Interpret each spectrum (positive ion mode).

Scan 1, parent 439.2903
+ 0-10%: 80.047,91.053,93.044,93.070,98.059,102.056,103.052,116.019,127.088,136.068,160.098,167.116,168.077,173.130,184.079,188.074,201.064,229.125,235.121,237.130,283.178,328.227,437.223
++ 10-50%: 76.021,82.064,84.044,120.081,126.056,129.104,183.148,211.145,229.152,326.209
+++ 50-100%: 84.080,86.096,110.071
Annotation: Fragments with one fitting formula: 120.081 C8H10N+, 93.070 C7H9+, 86.096 C5H12N+, 84.080 C5H10N+, 84.044 C4H6NO+. Often a marker: 120.081 (phenylalanine immonium), 86.096 (leucine or isoleucine immonium), 84.080 (lysine or pipecolate immonium); isomers are possible. It comes off at 2.5 min.

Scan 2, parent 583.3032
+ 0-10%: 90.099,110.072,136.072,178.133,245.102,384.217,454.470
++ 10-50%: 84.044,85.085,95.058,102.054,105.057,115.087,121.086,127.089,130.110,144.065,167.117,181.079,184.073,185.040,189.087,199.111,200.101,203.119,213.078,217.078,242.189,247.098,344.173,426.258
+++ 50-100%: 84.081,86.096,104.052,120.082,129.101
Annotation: Fragments with one fitting formula: 144.065 C6H10NO3+, 115.087 C5H11N2O+, 102.054 C4H8NO2+, 86.096 C5H12N+, 84.081 C5H10N+, 84.044 C4H6NO+. Often a marker: 84.081 (lysine or pipecolate immonium); isomers are possible. It comes off at 2.6 min.

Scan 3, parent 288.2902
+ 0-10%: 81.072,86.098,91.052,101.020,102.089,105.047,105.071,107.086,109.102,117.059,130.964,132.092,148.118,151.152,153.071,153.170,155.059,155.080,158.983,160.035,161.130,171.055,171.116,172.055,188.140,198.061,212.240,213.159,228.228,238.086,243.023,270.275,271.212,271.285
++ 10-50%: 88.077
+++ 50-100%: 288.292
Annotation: Fragments with one fitting formula: 88.077 C4H10NO+, 86.098 C5H12N+. Often a marker: 86.098 (leucine or isoleucine immonium); isomers are possible. It comes off at 3.0 min.

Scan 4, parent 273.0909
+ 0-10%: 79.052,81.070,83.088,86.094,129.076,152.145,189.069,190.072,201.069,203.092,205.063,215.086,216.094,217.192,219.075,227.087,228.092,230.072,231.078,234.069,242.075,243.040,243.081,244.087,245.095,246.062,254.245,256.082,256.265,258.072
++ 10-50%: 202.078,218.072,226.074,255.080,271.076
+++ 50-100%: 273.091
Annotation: Ion formula C19H13O2+; adduct and structure open. Confidence 1.00. It comes off at 3.1 min.
Peak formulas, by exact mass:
  273.091: precursor
  255.080: C19H11O+ (loss of H2O)
  245.095: C18H13O+ (loss of CO)
  244.087: C18H12O+•
  243.081: C18H11O+ (loss of CH2O)
  234.069: C16H10O2+•
  230.072: C17H10O+•
  228.092: C18H12+•
  227.087: C18H11+ (loss of CH2O2)
  218.072: C16H10O+•
  216.094: C17H12+•
  215.086: C17H11+ (loss of C2H2O2)
  202.078: C16H10+•
  201.069: C16H9+ (loss of C3H4O2)
  189.069: C15H9+ (loss of C4H4O2)

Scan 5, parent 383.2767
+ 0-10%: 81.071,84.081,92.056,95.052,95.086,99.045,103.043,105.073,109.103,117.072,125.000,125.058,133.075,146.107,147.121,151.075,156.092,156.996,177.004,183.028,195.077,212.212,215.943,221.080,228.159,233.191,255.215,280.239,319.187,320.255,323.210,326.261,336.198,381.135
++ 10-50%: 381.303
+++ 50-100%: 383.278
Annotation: Fragments with one fitting formula: 99.045 C5H7O2+, 95.086 C7H11+, 84.081 C5H10N+. Often a marker: 84.081 (lysine or pipecolate immonium); isomers are possible. It comes off at 3.6 min.

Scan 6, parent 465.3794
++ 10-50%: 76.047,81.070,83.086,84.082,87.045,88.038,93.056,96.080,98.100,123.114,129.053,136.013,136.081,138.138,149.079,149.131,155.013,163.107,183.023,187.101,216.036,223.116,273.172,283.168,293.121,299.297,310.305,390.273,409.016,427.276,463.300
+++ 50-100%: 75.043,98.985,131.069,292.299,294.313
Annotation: Fragments with one fitting formula: 96.080 C6H10N+, 87.045 C4H7O2+, 83.086 C6H11+, 81.070 C6H9+, 75.043 C3H7O2+. It comes off at 3.9 min.

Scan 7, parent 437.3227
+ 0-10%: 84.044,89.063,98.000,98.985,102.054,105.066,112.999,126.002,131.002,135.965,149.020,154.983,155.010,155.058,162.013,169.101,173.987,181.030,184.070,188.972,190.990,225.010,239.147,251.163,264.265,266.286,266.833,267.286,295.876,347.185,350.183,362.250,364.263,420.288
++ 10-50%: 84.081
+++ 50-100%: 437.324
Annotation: Fragments with one fitting formula: 169.101 C13H13+, 84.081 C5H10N+, 84.044 C4H6NO+. Often a marker: 84.081 (lysine or pipecolate immonium), 84.044 (glutamate or glutamine fragment); isomers are possible. It comes off at 3.9 min.

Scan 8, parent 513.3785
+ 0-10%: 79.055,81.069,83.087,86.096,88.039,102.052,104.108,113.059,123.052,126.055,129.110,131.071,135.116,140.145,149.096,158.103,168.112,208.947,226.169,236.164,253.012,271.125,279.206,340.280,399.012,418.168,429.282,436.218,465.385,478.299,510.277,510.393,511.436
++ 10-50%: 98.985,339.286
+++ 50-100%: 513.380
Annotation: Fragments with one fitting formula: 88.039 C3H6NO2+, 86.096 C5H12N+, 79.055 C6H7+. It comes off at 3.9 min.

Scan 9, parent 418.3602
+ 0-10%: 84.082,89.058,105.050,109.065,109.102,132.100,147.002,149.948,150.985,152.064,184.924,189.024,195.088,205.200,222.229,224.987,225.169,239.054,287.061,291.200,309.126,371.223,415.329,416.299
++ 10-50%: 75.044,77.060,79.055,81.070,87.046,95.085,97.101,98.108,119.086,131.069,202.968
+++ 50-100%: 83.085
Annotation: Ion C24H49O5+, likely [M+H]+ of C24H48O5; structure open. What was isolated is the M+1 isotope of that ion. Confidence 0.72. It comes off at 4.1 min.

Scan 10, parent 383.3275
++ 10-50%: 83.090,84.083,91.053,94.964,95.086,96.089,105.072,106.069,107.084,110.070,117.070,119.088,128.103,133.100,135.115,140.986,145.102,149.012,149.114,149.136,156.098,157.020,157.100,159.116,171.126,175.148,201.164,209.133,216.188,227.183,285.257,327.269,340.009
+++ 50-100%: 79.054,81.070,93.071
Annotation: Formula candidates: C22H43N2O3+ (52% of fragment height). Fragments with one fitting formula: 145.102 C11H13+, 117.070 C9H9+, 95.086 C7H11+, 93.071 C7H9+, 81.070 C6H9+, 79.054 C6H7+. It comes off at 4.2 min.

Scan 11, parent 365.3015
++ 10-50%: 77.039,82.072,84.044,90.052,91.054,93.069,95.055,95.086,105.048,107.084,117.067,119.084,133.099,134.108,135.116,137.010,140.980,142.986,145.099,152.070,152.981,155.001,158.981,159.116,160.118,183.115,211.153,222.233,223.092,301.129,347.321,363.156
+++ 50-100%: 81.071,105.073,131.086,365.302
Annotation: Fragments with one fitting formula: 159.116 C12H15+, 131.086 C10H11+, 95.086 C7H11+, 84.044 C4H6NO+, 81.071 C6H9+, 77.039 C6H5+. It comes off at 4.3 min.

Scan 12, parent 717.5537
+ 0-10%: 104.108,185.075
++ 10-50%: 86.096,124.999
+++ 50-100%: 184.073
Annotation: Ion C39H78N2O7P+, likely [M+H]+ of C39H77N2O7P; structure open. Confidence 0.86. It comes off at 4.4 min.
Peak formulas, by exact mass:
  184.073: C5H15NO4P+
  124.999: C2H6O4P+
  86.096: C5H12N+

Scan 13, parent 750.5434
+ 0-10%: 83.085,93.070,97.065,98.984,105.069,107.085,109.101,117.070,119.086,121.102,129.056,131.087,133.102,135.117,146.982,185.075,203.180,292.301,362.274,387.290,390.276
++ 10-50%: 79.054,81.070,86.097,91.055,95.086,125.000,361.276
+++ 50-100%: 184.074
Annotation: Best ion formula, uncertain: C43H77NO7P+. It comes off at 5.0 min.
Peak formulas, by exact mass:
  387.290: C25H39O3+
  292.301: C20H38N+
  133.102: C10H13+
  131.087: C10H11+
  125.000: C2H6O4P+
  119.086: C9H11+
  107.085: C8H11+
  105.069: C8H9+
  95.086: C7H11+
  93.070: C7H9+
  91.055: C7H7+
  86.097: C5H12N+
  81.070: C6H9+
  79.054: C6H7+

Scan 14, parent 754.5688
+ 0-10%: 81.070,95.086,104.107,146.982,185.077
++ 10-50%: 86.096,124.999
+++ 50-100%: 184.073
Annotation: Best ion formula, uncertain: C43H81NO7P+. Confidence 0.66. It comes off at 5.8 min.
Peak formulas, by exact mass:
  184.073: C5H15NO4P+
  124.999: C2H6O4P+
  86.096: C5H12N+

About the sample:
Sample origin: Mus musculus
Acquired on: maXis
Data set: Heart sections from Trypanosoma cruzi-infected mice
